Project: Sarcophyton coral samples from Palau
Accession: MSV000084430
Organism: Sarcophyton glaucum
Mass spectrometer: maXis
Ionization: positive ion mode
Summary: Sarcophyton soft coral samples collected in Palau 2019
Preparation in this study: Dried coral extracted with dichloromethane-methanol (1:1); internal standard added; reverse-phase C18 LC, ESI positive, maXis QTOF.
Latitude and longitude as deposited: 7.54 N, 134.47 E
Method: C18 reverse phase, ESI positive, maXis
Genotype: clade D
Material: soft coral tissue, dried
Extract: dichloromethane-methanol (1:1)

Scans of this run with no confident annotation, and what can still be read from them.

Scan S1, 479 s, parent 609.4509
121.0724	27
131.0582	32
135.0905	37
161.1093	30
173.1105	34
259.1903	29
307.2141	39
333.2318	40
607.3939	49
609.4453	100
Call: Formula: undetermined. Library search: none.

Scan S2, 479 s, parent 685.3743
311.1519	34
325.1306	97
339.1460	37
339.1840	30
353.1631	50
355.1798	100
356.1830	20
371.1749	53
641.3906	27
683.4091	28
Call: Formula candidates: C34H57N2O10S+ (score 0.19, explains 83%). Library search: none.

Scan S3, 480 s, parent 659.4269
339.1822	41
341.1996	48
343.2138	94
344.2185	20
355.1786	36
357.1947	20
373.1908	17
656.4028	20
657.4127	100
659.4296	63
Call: Ion formula probably C40H60NaO6+. A better scan would help confirm this.

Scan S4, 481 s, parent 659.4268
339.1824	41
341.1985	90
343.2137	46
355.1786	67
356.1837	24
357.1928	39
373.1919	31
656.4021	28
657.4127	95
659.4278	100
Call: Ion formula probably C40H60NaO6+. A better scan would help confirm this.

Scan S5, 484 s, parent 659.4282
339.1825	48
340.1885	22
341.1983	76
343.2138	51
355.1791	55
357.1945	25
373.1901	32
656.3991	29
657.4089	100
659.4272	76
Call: Ion formula probably C40H60NaO6+. A better scan would help confirm this.

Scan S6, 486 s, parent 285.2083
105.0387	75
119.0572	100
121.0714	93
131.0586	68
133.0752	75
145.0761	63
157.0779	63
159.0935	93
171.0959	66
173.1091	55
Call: Formula: undetermined. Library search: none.

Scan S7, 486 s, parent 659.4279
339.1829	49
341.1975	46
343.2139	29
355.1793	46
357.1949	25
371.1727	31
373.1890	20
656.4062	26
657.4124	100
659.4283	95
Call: Ion formula probably C40H60NaO6+. A better scan would help confirm this.

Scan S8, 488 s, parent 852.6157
85.0673	8
184.0526	24
428.3095	8
665.5885	9	C45H77O3+
666.5898	7
667.6025	100	C45H79O3+
668.6090	56	C41H83NO3P+
669.6083	11
849.5764	9
850.5900	8
Call: Ion formula probably C48H87NO9P+. Estimated probability 0.52.

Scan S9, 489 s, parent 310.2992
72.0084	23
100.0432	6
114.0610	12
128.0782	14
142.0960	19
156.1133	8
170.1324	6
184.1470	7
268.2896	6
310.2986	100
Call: Small ions: 72.0084 C2H2NO2+. Formula: undetermined. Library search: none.

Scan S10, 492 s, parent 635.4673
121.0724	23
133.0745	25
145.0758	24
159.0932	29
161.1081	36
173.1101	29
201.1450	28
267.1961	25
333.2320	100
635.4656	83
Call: Formula: undetermined. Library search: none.

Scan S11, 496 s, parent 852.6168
71.0501	5	C4H7O+
85.0667	8
141.1368	6
184.0538	16
425.2941	6
428.3095	7
665.5892	9	C45H77O3+
667.6018	100	C45H79O3+
668.6074	58
669.6013	10	C41H81O6+
Call: Ion formula probably C48H87NO9P+. Estimated probability 0.52.

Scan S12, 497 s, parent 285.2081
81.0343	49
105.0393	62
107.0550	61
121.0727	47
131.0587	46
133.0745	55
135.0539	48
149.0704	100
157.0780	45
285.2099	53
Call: Formula: undetermined. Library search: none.

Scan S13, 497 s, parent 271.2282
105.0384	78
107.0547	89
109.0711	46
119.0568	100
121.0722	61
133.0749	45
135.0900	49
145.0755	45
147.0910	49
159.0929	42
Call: Formula: undetermined. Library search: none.

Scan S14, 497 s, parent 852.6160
113.1026	6
141.1372	5
184.0526	23
313.2638	7
428.3142	8	C20H47NO6P+
667.6033	100	C45H79O3+
668.6072	58
669.6049	12
849.5425	6
849.6036	8
Call: Ion formula probably C48H87NO9P+. Estimated probability 0.52.

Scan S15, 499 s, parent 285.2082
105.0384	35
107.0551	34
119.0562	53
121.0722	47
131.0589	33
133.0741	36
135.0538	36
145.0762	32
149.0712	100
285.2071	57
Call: Formula: undetermined. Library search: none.

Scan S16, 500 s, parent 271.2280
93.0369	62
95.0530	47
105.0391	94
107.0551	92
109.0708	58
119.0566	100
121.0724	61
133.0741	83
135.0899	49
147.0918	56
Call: Formula: undetermined. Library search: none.

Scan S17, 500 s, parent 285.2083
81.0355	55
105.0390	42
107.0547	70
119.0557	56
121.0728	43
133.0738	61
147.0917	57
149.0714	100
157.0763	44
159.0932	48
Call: Formula: undetermined. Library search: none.

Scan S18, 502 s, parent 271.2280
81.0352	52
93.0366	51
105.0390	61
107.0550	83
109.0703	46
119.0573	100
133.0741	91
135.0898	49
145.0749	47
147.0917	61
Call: Formula: undetermined. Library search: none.

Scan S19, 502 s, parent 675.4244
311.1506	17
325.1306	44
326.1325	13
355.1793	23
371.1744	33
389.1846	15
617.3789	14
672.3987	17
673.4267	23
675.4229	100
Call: Formula candidates: C37H59N2O9+ (score 0.24, explains 78%). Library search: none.

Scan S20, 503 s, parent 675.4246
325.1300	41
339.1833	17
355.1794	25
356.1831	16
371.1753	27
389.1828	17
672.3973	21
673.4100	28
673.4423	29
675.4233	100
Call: Formula: undetermined. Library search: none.

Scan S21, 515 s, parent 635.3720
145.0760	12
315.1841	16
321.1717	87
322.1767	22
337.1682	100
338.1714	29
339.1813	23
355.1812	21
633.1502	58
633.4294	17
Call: Formula: undetermined. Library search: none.

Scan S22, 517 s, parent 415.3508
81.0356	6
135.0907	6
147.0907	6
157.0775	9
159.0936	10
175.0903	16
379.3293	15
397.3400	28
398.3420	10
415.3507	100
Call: Mass differences fit H2O to 397.3400, 2 H2O to 379.3293. Formula: undetermined. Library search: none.

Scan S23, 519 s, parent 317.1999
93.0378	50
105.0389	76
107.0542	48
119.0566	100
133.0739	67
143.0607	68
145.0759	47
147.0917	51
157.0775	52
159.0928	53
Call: Small ions: 143.0607 C9H7N2+. Formula: undetermined. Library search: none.

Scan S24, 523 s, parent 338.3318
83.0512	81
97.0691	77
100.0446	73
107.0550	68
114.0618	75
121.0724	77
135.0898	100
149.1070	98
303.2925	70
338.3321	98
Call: Formula: undetermined. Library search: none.

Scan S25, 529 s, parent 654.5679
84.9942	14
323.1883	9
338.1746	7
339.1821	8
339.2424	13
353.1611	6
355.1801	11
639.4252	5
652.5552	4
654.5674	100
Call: Formula: undetermined. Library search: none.

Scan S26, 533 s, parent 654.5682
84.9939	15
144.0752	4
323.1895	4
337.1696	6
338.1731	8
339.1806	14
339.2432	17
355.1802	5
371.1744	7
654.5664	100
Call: Formula: undetermined. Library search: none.

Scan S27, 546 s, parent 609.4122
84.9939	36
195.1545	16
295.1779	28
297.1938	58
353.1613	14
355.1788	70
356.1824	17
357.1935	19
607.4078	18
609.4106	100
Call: Formula: undetermined. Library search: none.

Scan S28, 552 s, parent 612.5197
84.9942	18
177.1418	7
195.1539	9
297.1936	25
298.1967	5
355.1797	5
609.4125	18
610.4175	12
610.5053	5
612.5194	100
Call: Formula: undetermined. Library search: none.

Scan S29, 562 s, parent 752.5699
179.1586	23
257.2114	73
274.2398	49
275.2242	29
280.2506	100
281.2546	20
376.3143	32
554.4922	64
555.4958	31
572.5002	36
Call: Formula: undetermined. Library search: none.

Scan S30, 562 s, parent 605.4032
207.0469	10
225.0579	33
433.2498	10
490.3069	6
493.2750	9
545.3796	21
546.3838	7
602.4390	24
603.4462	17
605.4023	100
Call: Mass differences fit C2H4O2 to 545.3796. Formula: undetermined. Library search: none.
